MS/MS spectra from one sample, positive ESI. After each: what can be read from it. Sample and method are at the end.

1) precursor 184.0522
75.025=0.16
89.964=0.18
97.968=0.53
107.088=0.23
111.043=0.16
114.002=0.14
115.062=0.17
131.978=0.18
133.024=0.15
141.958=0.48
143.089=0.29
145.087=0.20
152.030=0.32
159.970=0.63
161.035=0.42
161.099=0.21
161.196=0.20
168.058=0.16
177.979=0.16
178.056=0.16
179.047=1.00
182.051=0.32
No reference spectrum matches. No formula scored well. Eluted at 171 s.

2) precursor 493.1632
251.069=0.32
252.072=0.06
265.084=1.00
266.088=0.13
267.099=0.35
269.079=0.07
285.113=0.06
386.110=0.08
Ion C29H26NaO6+, likely [M+Na]+ of C29H26O6; structure open. Eluted at 179 s.
Assigned peaks: 267.099 = C15H16NaO3+; 251.069 = C16H11O3+

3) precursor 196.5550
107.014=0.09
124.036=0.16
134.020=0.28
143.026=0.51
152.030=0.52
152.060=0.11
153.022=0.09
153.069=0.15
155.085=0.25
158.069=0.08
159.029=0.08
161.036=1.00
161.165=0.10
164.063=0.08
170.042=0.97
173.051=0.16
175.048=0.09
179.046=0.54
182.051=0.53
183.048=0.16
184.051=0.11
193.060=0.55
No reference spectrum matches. No formula scored well. Eluted at 177 s.

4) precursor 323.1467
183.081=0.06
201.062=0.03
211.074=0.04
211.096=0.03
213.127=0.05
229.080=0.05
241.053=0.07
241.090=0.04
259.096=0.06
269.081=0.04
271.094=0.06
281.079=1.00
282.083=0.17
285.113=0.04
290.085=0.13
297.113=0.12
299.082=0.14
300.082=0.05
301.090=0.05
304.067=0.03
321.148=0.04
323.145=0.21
Ion formula probably C15H24NaO6+. The call may need more than this one scan. Some main peaks are unassigned, so the spectrum may be mixed. Eluted at 174 s.

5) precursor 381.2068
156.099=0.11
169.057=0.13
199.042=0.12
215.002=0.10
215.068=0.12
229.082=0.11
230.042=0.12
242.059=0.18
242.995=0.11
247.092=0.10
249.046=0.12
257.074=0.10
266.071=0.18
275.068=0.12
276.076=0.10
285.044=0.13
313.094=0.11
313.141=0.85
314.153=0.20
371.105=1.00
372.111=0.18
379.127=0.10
Ion formula probably C24H29O4+. Possibly formed in the source. Some main peaks are unassigned, so the spectrum may be mixed. Eluted at 169 s.

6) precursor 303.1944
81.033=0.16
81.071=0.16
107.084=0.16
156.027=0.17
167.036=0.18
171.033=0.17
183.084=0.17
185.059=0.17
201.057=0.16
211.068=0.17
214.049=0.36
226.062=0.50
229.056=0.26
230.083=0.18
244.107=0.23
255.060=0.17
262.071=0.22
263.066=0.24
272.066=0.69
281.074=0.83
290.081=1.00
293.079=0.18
Ion formula probably C19H27O3+. The call may need more than this one scan. Some main peaks are unassigned, so the spectrum may be mixed. Eluted at 165 s.

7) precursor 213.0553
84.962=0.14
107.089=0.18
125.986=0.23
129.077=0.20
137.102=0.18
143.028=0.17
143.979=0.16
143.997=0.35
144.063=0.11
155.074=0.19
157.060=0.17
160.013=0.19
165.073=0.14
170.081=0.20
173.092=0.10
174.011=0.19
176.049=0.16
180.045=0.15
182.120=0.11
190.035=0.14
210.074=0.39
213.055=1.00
Ion formula probably C13H9O3+. Possibly formed in the source. Some main peaks are unassigned, so the spectrum may be mixed. Eluted at 171 s.

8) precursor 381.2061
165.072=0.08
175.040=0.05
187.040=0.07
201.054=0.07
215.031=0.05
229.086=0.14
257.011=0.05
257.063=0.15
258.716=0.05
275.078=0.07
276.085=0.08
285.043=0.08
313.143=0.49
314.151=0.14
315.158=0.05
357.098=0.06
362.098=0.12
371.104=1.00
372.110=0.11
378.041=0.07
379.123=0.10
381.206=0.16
Ion formula probably C24H29O4+. The call may need more than this one scan. Some main peaks are unassigned, so the spectrum may be mixed. Eluted at 176 s.

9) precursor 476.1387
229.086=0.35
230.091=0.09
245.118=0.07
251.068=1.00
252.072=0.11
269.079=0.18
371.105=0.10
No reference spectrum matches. No formula scored well. Eluted at 174 s.

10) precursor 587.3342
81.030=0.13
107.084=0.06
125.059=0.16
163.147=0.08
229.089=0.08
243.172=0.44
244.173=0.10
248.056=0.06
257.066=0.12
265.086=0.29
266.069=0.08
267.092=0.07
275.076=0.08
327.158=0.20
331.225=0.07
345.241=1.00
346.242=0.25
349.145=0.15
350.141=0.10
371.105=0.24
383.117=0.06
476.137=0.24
Ion C35H48NaO6+, likely [M+Na]+ of C35H48O6; structure open. Eluted at 167 s.
Assigned peaks: 349.145 = C22H21O4+; 327.158 = C20H23O4+; 265.086 = C17H13O3+; 243.172 = C15H24NaO+; 125.059 = C7H9O2+; 81.030 = C3H6NaO+

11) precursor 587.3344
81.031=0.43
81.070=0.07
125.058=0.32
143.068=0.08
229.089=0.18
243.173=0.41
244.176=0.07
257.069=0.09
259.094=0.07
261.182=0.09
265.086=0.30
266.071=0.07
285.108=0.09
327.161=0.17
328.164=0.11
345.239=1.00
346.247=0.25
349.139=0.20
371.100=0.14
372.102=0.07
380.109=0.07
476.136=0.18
Ion C35H48NaO6+, likely [M+Na]+ of C35H48O6; structure open. Eluted at 166 s.
Assigned peaks: 349.139 = C20H22NaO4+; 345.239 = C20H34NaO3+; 328.164 = C18H25NaO4+•; 285.108 = C15H18NaO4+; 265.086 = C17H13O3+; 261.182 = C15H26NaO2+; 259.094 = C13H16NaO4+; 243.173 = C17H23O+; 143.068 = C5H12NaO3+; 125.058 = C5H10NaO2+; 81.070 = C6H9+; 81.031 = C3H6NaO+

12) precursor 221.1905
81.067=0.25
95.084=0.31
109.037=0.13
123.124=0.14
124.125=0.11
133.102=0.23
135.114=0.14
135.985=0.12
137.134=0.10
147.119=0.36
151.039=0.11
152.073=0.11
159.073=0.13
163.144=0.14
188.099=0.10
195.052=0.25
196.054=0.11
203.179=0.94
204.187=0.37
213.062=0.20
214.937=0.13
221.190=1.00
Composition C15H25O+; not identified further. Eluted at 163 s.

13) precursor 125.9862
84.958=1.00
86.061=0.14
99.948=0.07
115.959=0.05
Reads as inorganic or metal-containing ion. Eluted at 170 s.

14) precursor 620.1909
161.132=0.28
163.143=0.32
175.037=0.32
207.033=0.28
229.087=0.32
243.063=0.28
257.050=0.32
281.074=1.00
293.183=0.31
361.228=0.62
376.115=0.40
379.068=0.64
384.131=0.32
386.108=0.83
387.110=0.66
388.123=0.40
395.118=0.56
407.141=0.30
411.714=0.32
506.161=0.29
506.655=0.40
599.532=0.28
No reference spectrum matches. No formula scored well. Low-mass fragments fit 163.143 C7H19N2O2+, 161.132 C12H17+. Eluted at 168 s.

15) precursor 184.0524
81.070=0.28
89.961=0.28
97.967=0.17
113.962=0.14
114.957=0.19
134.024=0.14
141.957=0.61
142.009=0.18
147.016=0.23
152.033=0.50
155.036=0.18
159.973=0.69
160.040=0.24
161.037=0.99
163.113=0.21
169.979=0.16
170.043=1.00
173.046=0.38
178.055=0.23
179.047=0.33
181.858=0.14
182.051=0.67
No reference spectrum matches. No formula scored well. Low-mass fragments fit 81.070 C6H9+. Eluted at 175 s.

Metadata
Acquired on: maXis 4G
Study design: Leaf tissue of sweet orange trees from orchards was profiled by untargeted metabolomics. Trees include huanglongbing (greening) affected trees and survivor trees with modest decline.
Sample metadata: method: maXis 4G LC-MS; run type: blank
Project: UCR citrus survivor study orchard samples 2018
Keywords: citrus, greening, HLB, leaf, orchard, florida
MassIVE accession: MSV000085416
